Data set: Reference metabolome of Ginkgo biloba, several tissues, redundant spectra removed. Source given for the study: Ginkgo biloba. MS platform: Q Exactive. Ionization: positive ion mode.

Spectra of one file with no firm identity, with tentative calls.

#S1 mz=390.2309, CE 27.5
60.045|100 (C2H6NO+)
372.220|83 (C19H34NO4S+)
67.055|72 (C5H7+)
95.086|70 (C7H11+)
81.070|68 (C6H9+)
390.227|28 (C19H36NO5S+ (precursor))
109.102|28 (C8H13+)
93.070|27 (C7H9+)
69.071|21 (C5H9+)
79.055|20 (C6H7+)
107.086|19 (C8H11+)
56.050|19 (C3H6N+)
121.101|18 (C9H13+)
88.022|18 (C3H6NS+)
Result: Likely formula C19H35NO5S ([M+H]+, ion C19H36NO5S+). Confidence 0.85.

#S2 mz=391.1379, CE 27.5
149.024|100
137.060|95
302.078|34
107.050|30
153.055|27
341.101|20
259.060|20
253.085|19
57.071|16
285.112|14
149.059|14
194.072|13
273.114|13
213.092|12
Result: Fragments with one fitting formula: 153.055 C8H9O3+, 107.050 C7H7O+.

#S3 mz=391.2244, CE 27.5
98.985|100 (H4O4P+)
155.010|99 (C3H8O5P+)
69.071|42 (C5H9+)
83.086|34 (C6H11+)
55.055|27 (C4H7+)
81.070|26 (C6H9+)
67.055|23 (C5H7+)
237.221|20 (C16H29O+)
97.102|20 (C7H13+)
121.101|19 (C9H13+)
95.086|17 (C7H11+)
93.071|15 (C7H9+)
57.071|13 (C4H9+)
135.117|10 (C10H15+)
Result: Tentative composition C19H36O6P+. Confidence 0.56.

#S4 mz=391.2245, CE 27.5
98.985|100 (H4O4P+)
155.010|97 (C3H8O5P+)
69.071|41 (C5H9+)
55.055|32 (C4H7+)
149.023|24 (C8H5O3+)
67.055|23 (C5H7+)
81.070|21 (C6H9+)
97.102|21 (C7H13+)
83.086|20 (C6H11+)
237.221|19 (C16H29O+)
57.071|13 (C4H9+)
93.070|12 (C7H9+)
121.102|12 (C9H13+)
57.034|12 (C3H5O+)
Result: Tentative composition C19H36O6P+. Confidence 0.56.

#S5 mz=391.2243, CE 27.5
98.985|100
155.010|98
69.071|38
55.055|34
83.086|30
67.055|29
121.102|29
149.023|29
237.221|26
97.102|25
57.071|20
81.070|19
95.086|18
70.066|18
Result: Fragments with one fitting formula: 149.023 C8H5O3+, 121.102 C9H13+, 95.086 C7H11+, 83.086 C6H11+, 81.070 C6H9+, 70.066 C4H8N+. Possible markers: 149.023 (phthalate), 70.066 (proline immonium).

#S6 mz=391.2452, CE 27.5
391.245|100 (C21H36NaO5+ (precursor))
149.023|15 (C8H5O3+)
95.086|7 (C7H11+)
67.055|5 (C5H7+)
93.070|5 (C7H9+)
312.343|4
326.884|3
181.848|3
57.071|3 (C4H9+)
Result: Tentative composition C21H36NaO5+. Confidence 0.74.
Chance of each structure for C21H36O5 [M+Na]+: [(2R,4R)-2-acetyloxy-1-hydroxyheptadec-16-yn-4-yl] acetate, C#CCCCCCCCCCCCC(CC(CO)OC(C)=O)OC(C)=O (0.11); other (0.89)

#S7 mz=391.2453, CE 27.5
391.245|100 (C21H36NaO5+ (precursor))
149.024|19 (C8H5O3+)
67.055|9 (C5H7+)
81.071|7 (C6H9+)
91.055|4 (C7H7+)
300.042|4
57.071|3
105.070|3 (C8H9+)
Result: Tentative composition C21H36NaO5+. Confidence 0.75.

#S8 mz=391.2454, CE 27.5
391.246|100 (C21H36NaO5+ (precursor))
149.023|82 (C8H5O3+)
56.966|17
81.070|12 (C6H9+)
71.086|11 (C5H11+)
57.071|10 (C4H9+)
167.034|9 (C8H7O4+)
132.102|9
112.854|8
190.049|8
84.956|7
56.969|6
Result: Tentative composition C21H36NaO5+. The call may need more than this one scan. Confidence 0.63.
Chance of each structure for C21H36O5 [M+Na]+: 1,2r-diacetoxy-4r-hydroxy-n-heptadeca-16-yne, C#CCCCCCCCCCCCC(O)CC(COC(C)=O)OC(C)=O (0.05); [(2R,4R)-2-acetyloxy-1-hydroxyheptadec-16-yn-4-yl] acetate, C#CCCCCCCCCCCCC(CC(CO)OC(C)=O)OC(C)=O (0.05); other (0.90)

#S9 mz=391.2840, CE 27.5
373.274|100 (C24H37O3+)
67.055|86 (C5H7+)
133.065|83 (C9H9O+)
81.070|78 (C6H9+)
107.049|76 (C7H7O+)
57.071|73 (C4H9+)
151.039|73 (C8H7O3+)
69.071|72 (C5H9+)
95.086|68 (C7H11+)
55.055|63 (C4H7+)
71.086|58 (C5H11+)
145.065|56 (C10H9O+)
87.008|52 (C3H3O3+)
149.024|48 (C8H5O3+)
Result: Likely formula C24H38O4 ([M+H]+, ion C24H39O4+). Confidence 0.84.
Chance of each structure for C24H38O4 [M+H]+: 2-hydroxy-6-(12-oxoheptadecyl)benzoic acid, CCCCCC(=O)CCCCCCCCCCCc1cccc(O)c1C(=O)O (0.39); Merulinic acid B, CC(O)CCCCCCC=CCCCCCCCc1cccc(O)c1C(=O)O (0.06); CCCCC1OC1CCCCCCCCCCCc1cccc(O)c1C(=O)O (in silico) (0.03); other (0.52)

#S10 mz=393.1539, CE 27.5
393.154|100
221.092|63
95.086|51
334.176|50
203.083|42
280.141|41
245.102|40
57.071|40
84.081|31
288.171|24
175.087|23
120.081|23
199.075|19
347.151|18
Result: Likely calcium adduct ion: CaC15H28N3O5Na+. Confidence 0.58.

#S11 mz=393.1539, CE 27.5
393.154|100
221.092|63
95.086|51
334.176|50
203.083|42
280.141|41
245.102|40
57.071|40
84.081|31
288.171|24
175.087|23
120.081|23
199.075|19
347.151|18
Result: Likely calcium adduct ion: CaC15H28N3O5Na+. Confidence 0.58.

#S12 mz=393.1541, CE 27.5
393.153|100 (C20H25O8+ (precursor))
273.148|76 (C17H21O3+)
329.138|61 (C19H21O5+)
283.132|55
157.102|52 (C12H13+)
95.086|49 (C7H11+)
255.137|48 (C17H19O2+)
149.024|45 (C8H5O3+)
301.143|43 (C18H21O4+)
57.071|42 (C4H9+)
366.375|38
131.086|35 (C10H11+)
381.263|34
185.059|32 (C12H9O2+)
Result: Tentative composition C20H25O8+. Confidence 0.80.

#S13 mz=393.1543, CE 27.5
273.147|100
393.153|88 (C20H25O8+ (precursor))
95.086|75 (C7H11+)
312.742|75
145.101|65 (C11H13+)
117.070|65 (C9H9+)
282.862|56
199.075|55 (C13H11O2+)
110.006|54
149.044|52 (C5H9O5+)
57.071|49 (C4H9+)
61.044|41
Result: Tentative composition C20H25O8+. Confidence 0.51.
Chance of each structure for C20H24O8 [M+H]+: CC(C(=O)O)=C1CCC23C4CC(C(C)(C)C)C25C(OC(=O)C5O)OC13C(=O)O4 (0.12); other (0.88)

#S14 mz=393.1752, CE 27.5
67.055|100 (C5H7+)
216.088|88
109.101|76 (C8H13+)
85.029|70 (C4H5O2+)
240.088|57
105.019|42 (C3H5O4+)
69.034|39 (C4H5O+)
300.109|36
127.039|35 (C6H7O3+)
87.008|32 (C3H3O3+)
85.065|27 (C5H9O+)
97.029|22 (C5H5O2+)
127.112|18 (C8H15O+)
225.065|14
Result: Likely formula C17H28O10 ([M+H]+, ion C17H29O10+). Confidence 0.81.

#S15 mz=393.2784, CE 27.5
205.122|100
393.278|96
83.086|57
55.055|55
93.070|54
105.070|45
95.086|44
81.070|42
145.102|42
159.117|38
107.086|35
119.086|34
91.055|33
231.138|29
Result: Fragments with one fitting formula: 159.117 C12H15+, 145.102 C11H13+, 119.086 C9H11+, 107.086 C8H11+, 105.070 C8H9+, 95.086 C7H11+, 93.070 C7H9+, 91.055 C7H7+, 83.086 C6H11+, 81.070 C6H9+. Possible markers: 91.055 (benzyl or tropylium).

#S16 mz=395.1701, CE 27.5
125.097|100 (C8H13O+)
57.071|97 (C4H9+)
377.160|90 (C20H25O7+)
95.086|79 (C7H11+)
233.154|72 (C15H21O2+)
145.065|54 (C10H9O+)
85.029|48 (C4H5O2+)
137.060|46 (C8H9O2+)
229.086|44 (C14H13O3+)
93.070|38 (C7H9+)
275.056|36
69.034|34 (C4H5O+)
321.169|34 (C18H25O5+)
215.142|32
Result: Likely formula C20H26O8 ([M+H]+, ion C20H27O8+). Confidence 0.84.
Chance of each structure: CC1COC2CC34C5CC(C(C)(C)C)C36C(OC(=O)C6O)OC4(C(=O)O5)C12O as [M+H]+ (0.21); CC1COC2C(O)C34C5CC(C(C)(C)C)C36CC(=O)OC6OC4(C(=O)O5)C12O as [M+H]+ (0.05); CC1COC2C1C13OC4OC(=O)CC45C(C(C)(C)C)C(O)C(OC1=O)C35C2O as [M+H]+ (0.04); Trachyspic acid, CCCCCCCCCC1=COC2(CC(C(=O)O)C(CC(=O)O)(C(=O)O)O2)C1=O as [M+H-H2O]+ (0.03); other (0.67)

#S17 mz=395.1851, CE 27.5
57.071|100 (C4H9+)
91.055|89 (C7H7+)
131.086|81 (C10H11+)
295.096|68
395.187|63 (C24H27O5+ (precursor))
137.060|47 (C8H9O2+)
377.175|46 (C24H25O4+)
105.070|40 (C8H9+)
85.065|29 (C5H9O+)
79.055|29 (C6H7+)
201.054|22 (C12H9O3+)
95.049|21 (C6H7O+)
129.070|21 (C10H9+)
83.049|20 (C5H7O+)
Result: Tentative composition C24H27O5+. Confidence 0.86.
Chance of each structure for C24H26O5 [M+H]+: Pentomone, COc1cccc2c1OC1C(C2)C(=O)C2Cc3cccc(OC)c3OC2C1(C)C (0.10); other (0.90)

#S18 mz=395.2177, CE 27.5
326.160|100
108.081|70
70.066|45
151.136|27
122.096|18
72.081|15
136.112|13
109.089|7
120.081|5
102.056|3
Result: Fragments with one fitting formula: 136.112 C9H14N+, 122.096 C8H12N+, 108.081 C7H10N+.

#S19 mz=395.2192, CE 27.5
395.219|100 (C23H32NaO4+ (precursor))
187.037|43 (C9H8NaO3+)
67.055|28 (C5H7+)
155.011|21
84.045|12
Result: Likely formula C23H32O4 ([M+Na]+, ion C23H32NaO4+). Confidence 0.72.
Chance of each structure for C23H32O4 [M+Na]+: LL-Z1272.Episilon, CC(=CCc1c(O)cc(C)c(C=O)c1O)CCC1(C)C(C)CCC(=O)C1C (0.30); other (0.70)

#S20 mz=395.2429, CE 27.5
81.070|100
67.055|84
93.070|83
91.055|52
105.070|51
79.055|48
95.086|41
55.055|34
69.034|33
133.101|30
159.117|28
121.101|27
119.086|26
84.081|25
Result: Fragments with one fitting formula: 159.117 C12H15+, 133.101 C10H13+, 121.101 C9H13+, 119.086 C9H11+, 105.070 C8H9+, 95.086 C7H11+, 93.070 C7H9+, 91.055 C7H7+, 84.081 C5H10N+, 81.070 C6H9+, 79.055 C6H7+. Possible markers: 91.055 (benzyl or tropylium), 84.081 (lysine or pipecolate immonium).

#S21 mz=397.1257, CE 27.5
397.125|100 (C20H22NaO7+ (precursor))
235.169|31
161.096|21 (C11H13O+)
147.080|19 (C10H11O+)
379.139|14
202.060|12 (C10H11NaO3+•)
119.086|10 (C9H11+)
133.101|9 (C10H13+)
217.158|9
95.086|8 (C7H11+)
81.070|7 (C6H9+)
121.065|7 (C8H9O+)
189.164|7
135.080|6 (C9H11O+)
Result: Likely formula C20H22O7 ([M+Na]+, ion C20H22NaO7+). Confidence 0.94.

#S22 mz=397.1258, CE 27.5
397.125|100 (C20H22NaO7+ (precursor))
202.060|56 (C10H11NaO3+•)
356.174|13
355.172|9
243.086|6 (C11H15O6+)
277.815|6
193.839|5
108.136|5
57.071|5 (C4H9+)
81.070|4 (C6H9+)
85.046|4
85.029|4 (C4H5O2+)
Result: Tentative composition C20H22NaO7+. Confidence 0.68.

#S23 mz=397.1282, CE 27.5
319.096|100 (C20H15O4+)
135.044|85 (C8H7O2+)
137.060|81 (C8H9O2+)
261.091|46 (C18H13O2+)
289.086|31 (C19H13O3+)
159.044|30 (C10H7O2+)
57.071|30 (C4H9+)
247.075|19 (C17H11O2+)
246.067|19 (C17H10O2+•)
219.080|17 (C16H11O+)
218.072|16 (C16H10O+•)
307.096|16 (C19H15O4+)
257.061|15
85.065|15 (C5H9O+)
Result: Tentative composition C22H21O7+. Confidence 0.89.

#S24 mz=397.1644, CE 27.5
137.060|100 (C8H9O2+)
397.163|97 (C23H25O6+ (precursor))
57.071|13 (C4H9+)
91.054|13 (C7H7+)
122.036|12 (C7H6O2+•)
317.119|10
305.118|10 (C20H17O3+)
105.070|9 (C8H9+)
161.097|9 (C11H13O+)
184.118|9
74.884|8
Result: Tentative composition C23H25O6+. Confidence 0.87.

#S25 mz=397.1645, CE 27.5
137.060|100 (C8H9O2+)
397.165|75 (C23H25O6+ (precursor))
273.113|46 (C16H17O4+)
85.029|22 (C4H5O2+)
85.066|21 (C5H9O+)
213.092|21 (C14H13O2+)
235.170|21
354.147|18 (C21H22O5+•)
217.160|18 (C15H21O+)
198.069|18 (C13H10O2+•)
161.096|17 (C11H13O+)
243.103|16 (C15H15O3+)
225.092|16 (C15H13O2+)
151.076|16 (C9H11O2+)
Result: Likely formula C23H24O6 ([M+H]+, ion C23H25O6+). Confidence 0.71.

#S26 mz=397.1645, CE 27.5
235.169|100
137.060|46 (C8H9O2+)
397.168|42 (C23H25O6+ (precursor))
273.113|26 (C16H17O4+)
85.029|24 (C4H5O2+)
191.143|20 (C13H19O+)
57.071|19 (C4H9+)
107.086|19 (C8H11+)
213.092|17 (C14H13O2+)
105.071|17 (C8H9+)
133.101|17 (C10H13+)
151.112|14 (C10H15O+)
217.159|13 (C15H21O+)
119.086|12 (C9H11+)
Result: Tentative composition C23H25O6+. Confidence 0.61.

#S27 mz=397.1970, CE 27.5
397.197|100 (C19H29N2O7+ (precursor))
70.066|42 (C4H8N+)
57.071|40 (C4H9+)
72.081|35 (C4H10N+)
380.171|11 (C19H26NO7+)
224.092|9 (C11H14NO4+)
84.081|8 (C5H10N+)
152.095|8 (C8H12N2O+•)
292.193|6
206.082|5 (C11H12NO3+)
318.170|4 (C18H24NO4+)
336.182|4 (C18H26NO5+)
151.087|4 (C8H11N2O+)
85.029|4 (C4H5O2+)
Result: Tentative composition C19H29N2O7+. Confidence 0.61.

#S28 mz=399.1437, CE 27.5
137.060|100 (C8H9O2+)
321.112|90 (C20H17O4+)
307.096|52 (C19H15O4+)
289.085|50 (C19H13O3+)
261.092|29 (C18H13O2+)
219.080|25 (C16H11O+)
247.075|24 (C17H11O2+)
218.072|21 (C16H10O+•)
161.060|19 (C10H9O2+)
274.062|18
246.068|16 (C17H10O2+•)
191.085|15 (C15H11+)
263.070|13 (C17H11O3+)
264.078|13 (C17H12O3+•)
Result: [M+H]+ of C22H22O7; a weak lead is COc1cc(C2Oc3c(OC)cc(C=CC=O)cc3C2COC(C)=O)ccc1O or something close to it. Confidence 0.52.
Chance of each structure for C22H22O7 [M+H]+: COc1cc(C2Oc3c(OC)cc(C=CC=O)cc3C2COC(C)=O)ccc1O (0.38); other (0.62)

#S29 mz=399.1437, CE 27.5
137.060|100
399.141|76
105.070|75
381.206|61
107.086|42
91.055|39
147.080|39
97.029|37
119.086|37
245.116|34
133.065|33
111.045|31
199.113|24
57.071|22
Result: Fragments with one fitting formula: 133.065 C9H9O+, 119.086 C9H11+, 111.045 C6H7O2+, 107.086 C8H11+, 105.070 C8H9+, 97.029 C5H5O2+, 91.055 C7H7+. Possible markers: 91.055 (benzyl or tropylium).
